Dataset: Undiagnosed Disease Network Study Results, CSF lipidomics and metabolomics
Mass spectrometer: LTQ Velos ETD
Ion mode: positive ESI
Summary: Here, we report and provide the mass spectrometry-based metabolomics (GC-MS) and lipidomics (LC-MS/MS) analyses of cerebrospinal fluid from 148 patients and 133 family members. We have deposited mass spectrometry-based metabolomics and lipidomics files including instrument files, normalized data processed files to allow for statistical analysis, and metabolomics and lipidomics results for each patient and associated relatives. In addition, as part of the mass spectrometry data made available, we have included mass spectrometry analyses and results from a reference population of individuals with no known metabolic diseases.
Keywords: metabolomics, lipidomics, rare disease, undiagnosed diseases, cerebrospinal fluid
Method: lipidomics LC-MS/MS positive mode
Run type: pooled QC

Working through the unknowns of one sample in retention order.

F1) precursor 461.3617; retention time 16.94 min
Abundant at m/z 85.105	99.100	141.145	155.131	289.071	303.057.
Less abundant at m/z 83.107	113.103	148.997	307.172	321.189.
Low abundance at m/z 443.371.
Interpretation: Ion formula C29H49O4+; adduct and structure open. This scan alone may not settle the call. Much of the strong signal is not assigned to this ion.

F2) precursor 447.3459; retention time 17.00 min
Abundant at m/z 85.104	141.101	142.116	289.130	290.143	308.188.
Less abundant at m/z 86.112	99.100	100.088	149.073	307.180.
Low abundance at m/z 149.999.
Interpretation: Best ion formula, uncertain: C28H47O4+. This scan alone may not settle the call. Much of the strong signal is not assigned to this ion.

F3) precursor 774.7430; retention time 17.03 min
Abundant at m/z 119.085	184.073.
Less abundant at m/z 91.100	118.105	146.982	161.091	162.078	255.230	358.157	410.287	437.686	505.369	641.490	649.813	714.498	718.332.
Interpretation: Small ions: 162.078 C7H8N5+, 119.085 C9H11+.

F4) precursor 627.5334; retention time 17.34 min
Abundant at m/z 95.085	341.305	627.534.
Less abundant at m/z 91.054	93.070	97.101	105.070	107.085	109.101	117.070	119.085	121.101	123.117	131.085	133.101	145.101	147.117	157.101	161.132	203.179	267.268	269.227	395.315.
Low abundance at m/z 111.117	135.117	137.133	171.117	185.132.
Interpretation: Best ion formula, uncertain: C41H71O4+.

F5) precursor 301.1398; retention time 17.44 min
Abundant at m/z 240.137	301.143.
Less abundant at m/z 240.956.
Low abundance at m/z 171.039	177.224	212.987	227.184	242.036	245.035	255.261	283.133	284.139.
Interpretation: Ion formula C16H22NaO4+; adduct and structure open. This ion alone may not settle the call.

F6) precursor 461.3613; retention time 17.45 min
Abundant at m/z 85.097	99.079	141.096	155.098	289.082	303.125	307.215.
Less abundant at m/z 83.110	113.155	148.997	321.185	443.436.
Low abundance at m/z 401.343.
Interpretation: Ion formula C29H49O4+; adduct and structure open. This scan alone may not settle the call. Much of the strong signal is not assigned to this ion.

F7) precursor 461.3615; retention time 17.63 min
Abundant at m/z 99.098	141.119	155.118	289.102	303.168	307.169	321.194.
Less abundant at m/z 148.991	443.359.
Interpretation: Ion formula C29H49O4+; adduct and structure open. This scan alone may not settle the call. Much of the strong signal is not assigned to this ion.

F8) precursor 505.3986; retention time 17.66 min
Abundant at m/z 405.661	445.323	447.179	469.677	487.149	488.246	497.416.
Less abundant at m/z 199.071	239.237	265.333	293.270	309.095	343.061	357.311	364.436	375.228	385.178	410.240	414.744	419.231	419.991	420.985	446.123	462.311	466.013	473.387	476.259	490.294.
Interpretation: Best ion formula, uncertain: C30H53N2O4+. This scan alone may not settle the call. Much of the strong signal is not assigned to this ion.

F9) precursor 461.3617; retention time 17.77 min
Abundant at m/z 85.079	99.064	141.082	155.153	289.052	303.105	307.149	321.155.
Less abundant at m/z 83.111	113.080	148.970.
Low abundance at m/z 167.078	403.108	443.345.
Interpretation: Ion formula C29H49O4+; adduct and structure open. This scan alone may not settle the call. Much of the strong signal is not assigned to this ion.

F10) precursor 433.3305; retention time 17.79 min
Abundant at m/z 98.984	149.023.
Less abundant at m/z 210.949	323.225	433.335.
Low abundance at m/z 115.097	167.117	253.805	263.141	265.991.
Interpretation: Best ion formula, uncertain: C27H45O4+. Estimated probability 0.58.
Possible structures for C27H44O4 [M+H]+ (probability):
2-O-decyl 1-O-nonyl benzene-1,2-dicarboxylate, CCCCCCCCCCOC(=O)c1ccccc1C(=O)OCCCCCCCCC 0.16
other 0.84

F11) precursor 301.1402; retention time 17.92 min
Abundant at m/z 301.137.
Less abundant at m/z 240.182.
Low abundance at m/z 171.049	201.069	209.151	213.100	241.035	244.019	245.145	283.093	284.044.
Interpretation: Best ion formula, uncertain: C16H22NaO4+. This scan alone may not settle the call.

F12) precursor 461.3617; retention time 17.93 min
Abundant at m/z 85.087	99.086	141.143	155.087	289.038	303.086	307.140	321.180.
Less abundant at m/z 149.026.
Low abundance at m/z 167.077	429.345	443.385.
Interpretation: Ion formula C29H49O4+; adduct and structure open. This scan alone may not settle the call. Much of the strong signal is not assigned to this ion.

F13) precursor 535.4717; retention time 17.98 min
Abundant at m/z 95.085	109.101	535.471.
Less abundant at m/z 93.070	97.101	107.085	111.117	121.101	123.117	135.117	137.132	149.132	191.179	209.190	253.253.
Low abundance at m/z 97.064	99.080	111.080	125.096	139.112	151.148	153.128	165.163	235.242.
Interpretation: Best ion formula, uncertain: C34H63O4+.

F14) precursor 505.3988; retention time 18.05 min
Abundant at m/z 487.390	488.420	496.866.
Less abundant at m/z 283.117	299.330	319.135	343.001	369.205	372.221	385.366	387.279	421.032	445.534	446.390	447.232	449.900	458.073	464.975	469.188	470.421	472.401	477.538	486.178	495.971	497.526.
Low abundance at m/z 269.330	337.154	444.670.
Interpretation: Precursor loses H2O to 487.390. Best ion formula, uncertain: C30H53N2O4+.

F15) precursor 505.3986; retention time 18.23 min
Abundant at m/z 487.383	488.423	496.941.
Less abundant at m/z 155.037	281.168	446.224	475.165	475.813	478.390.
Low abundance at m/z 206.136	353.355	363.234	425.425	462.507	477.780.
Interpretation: Best ion formula, uncertain: C30H53N2O4+. This scan alone may not settle the call.

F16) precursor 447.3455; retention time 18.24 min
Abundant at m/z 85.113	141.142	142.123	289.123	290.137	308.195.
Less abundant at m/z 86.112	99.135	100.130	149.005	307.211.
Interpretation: Best ion formula, uncertain: C28H47O4+. This scan alone may not settle the call. Much of the strong signal is not assigned to this ion.

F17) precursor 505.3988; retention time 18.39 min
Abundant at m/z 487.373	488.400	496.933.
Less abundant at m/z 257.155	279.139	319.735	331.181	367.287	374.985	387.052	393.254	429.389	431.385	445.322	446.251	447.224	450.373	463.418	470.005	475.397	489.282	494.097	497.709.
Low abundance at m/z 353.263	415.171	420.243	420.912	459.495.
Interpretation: Best ion formula, uncertain: C30H53N2O4+. This scan alone may not settle the call. Much of the strong signal is not assigned to this ion.

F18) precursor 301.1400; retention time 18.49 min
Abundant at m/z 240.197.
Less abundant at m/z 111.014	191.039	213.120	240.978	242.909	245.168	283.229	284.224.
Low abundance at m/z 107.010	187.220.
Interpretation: Best ion formula, uncertain: C16H22NaO4+. This ion alone may not settle the call.

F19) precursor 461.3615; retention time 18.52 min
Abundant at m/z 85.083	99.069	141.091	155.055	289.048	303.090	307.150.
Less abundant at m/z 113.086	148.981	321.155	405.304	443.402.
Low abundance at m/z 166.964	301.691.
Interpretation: Best ion formula, uncertain: C29H49O4+. This scan alone may not settle the call. Much of the strong signal is not assigned to this ion.
